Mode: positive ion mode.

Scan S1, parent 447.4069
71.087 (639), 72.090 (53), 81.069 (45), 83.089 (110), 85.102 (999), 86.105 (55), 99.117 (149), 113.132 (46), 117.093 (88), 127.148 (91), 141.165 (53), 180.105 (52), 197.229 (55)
Fragments with one fitting formula: 141.165 C10H21+, 127.148 C9H19+, 99.117 C7H15+. Observed at 560 s.

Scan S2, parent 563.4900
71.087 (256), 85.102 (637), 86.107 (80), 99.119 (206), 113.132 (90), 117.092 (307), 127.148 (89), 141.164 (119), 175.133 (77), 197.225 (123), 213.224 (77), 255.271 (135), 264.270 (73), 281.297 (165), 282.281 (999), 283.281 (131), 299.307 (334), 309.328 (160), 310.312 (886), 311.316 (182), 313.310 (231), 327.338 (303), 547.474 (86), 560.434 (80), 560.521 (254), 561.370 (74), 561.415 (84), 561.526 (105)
Fragments with one fitting formula: 141.164 C10H21+, 117.092 C6H13O2+, 113.132 C8H17+, 85.102 C6H13+. Observed at 584 s.

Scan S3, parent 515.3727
229.120 (6, C13H18NaO2+), 287.163 (109, C16H24NaO3+), 288.167 (16), 515.373 (999, C30H52NaO5+ precursor)
Ion C30H52NaO5+, likely [M+Na]+ of C30H52O5; structure open. Observed at 586 s.
Possible structures for C30H52O5 [M+Na]+ (probability): 2-[2-(2-phenylmethoxypropoxy)propoxy]propyl tetradecanoate, CCCCCCCCCCCCCC(=O)OCC(C)OCC(C)OCC(C)OCc1ccccc1 (0.13); CCCCCCCCCCCCCC(=O)OC1CCC2(CO2)C(C2(C)OC2CC=C(C)C)C1OC (in silico) (0.12); none of these (0.75)

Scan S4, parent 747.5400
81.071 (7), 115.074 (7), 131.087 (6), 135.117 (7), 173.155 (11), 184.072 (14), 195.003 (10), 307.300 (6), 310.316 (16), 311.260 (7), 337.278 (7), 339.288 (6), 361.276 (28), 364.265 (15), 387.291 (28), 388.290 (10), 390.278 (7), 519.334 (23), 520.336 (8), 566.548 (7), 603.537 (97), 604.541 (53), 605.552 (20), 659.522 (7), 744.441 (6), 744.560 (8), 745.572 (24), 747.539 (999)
Fragments with one fitting formula: 135.117 C10H15+. Observed at 624 s.

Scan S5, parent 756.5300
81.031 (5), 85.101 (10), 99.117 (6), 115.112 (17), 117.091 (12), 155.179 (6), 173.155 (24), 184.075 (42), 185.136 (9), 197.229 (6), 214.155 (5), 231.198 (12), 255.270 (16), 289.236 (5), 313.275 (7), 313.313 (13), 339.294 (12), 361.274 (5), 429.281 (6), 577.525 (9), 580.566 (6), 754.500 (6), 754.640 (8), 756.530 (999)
Fragments with one fitting formula: 173.155 C10H21O2+, 115.112 C7H15O+, 99.117 C7H15+, 85.101 C6H13+. Observed at 619 s.

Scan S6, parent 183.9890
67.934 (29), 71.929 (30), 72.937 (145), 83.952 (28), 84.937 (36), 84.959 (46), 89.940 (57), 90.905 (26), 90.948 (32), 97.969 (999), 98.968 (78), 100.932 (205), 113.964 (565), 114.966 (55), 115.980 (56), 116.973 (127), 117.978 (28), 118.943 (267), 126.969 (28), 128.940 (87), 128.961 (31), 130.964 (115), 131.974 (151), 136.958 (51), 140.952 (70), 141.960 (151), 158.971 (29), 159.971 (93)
Likely inorganic or metal-containing ion. Observed at 750 s.

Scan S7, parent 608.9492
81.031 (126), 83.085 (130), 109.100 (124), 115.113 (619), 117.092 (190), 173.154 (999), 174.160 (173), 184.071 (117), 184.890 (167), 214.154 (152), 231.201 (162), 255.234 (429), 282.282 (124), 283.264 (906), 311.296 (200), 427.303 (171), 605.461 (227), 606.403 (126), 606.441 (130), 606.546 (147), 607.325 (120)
Fragments with one fitting formula: 117.092 C6H13O2+, 115.113 C7H15O+. Observed at 567 s.

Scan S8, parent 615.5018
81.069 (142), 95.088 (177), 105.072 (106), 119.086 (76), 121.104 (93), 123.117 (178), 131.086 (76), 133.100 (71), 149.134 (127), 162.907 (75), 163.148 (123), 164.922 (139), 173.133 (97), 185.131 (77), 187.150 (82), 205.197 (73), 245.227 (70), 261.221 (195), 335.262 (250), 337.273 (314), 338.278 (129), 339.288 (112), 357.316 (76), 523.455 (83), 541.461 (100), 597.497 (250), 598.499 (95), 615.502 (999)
Fragments with one fitting formula: 173.133 C13H17+, 131.086 C10H11+, 123.117 C9H15+, 119.086 C9H11+. Observed at 558 s.

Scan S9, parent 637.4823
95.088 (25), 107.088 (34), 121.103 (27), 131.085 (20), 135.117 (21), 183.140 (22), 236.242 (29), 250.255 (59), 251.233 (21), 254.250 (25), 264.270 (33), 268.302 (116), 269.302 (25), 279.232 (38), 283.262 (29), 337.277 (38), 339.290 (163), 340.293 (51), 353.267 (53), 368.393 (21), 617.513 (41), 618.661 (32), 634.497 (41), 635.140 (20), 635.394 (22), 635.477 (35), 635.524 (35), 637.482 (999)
Fragments with one fitting formula: 135.117 C10H15+. Observed at 628 s.

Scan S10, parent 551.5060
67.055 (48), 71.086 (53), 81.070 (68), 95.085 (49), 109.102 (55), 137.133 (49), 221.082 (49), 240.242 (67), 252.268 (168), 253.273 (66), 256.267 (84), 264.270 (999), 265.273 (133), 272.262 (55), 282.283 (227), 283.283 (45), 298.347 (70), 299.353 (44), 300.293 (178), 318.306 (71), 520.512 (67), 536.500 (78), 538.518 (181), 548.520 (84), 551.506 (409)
Fragments with one fitting formula: 109.102 C8H13+, 81.070 C6H9+, 71.086 C5H11+. Observed at 619 s.

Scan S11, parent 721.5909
109.102 (23), 125.000 (23), 164.010 (26), 184.075 (999, C5H15NO4P+), 185.079 (76), 279.270 (31), 282.283 (46), 337.278 (43), 339.291 (29), 340.297 (21), 359.261 (152), 360.267 (31), 364.263 (34), 535.482 (27), 551.505 (23), 579.539 (127), 580.542 (38)
Ion C39H82N2O7P+, likely [M+H]+ of C39H81N2O7P; structure open. Observed at 518 s.

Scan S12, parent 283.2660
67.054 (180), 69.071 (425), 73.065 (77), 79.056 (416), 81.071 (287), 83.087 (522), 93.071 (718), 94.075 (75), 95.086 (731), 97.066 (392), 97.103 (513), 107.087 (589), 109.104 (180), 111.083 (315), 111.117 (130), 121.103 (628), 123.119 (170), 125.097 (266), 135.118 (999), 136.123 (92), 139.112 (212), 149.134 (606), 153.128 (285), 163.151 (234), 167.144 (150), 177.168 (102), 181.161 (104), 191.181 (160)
Fragments with one fitting formula: 125.097 C8H13O+, 97.066 C6H9O+, 95.086 C7H11+, 81.071 C6H9+, 73.065 C4H9O+, 69.071 C5H9+, 67.054 C5H7+. Observed at 509 s.

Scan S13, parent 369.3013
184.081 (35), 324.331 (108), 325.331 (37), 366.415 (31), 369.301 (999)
Best ion formula, uncertain: C22H41O4+. Observed at 487 s.

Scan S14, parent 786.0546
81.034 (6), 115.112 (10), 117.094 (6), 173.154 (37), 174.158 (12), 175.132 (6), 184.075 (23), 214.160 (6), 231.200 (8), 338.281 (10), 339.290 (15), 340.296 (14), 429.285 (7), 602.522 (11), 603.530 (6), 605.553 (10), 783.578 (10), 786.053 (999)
Fragments with one fitting formula: 173.154 C10H21O2+, 115.112 C7H15O+, 81.034 C5H5O+. Observed at 631 s.

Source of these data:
Organism: Homo sapiens
Instrument: maXis
Material: saliva
Extract: methanol
Time: time point 7
Data set: SEED - Saliva Metabolomics
Accession: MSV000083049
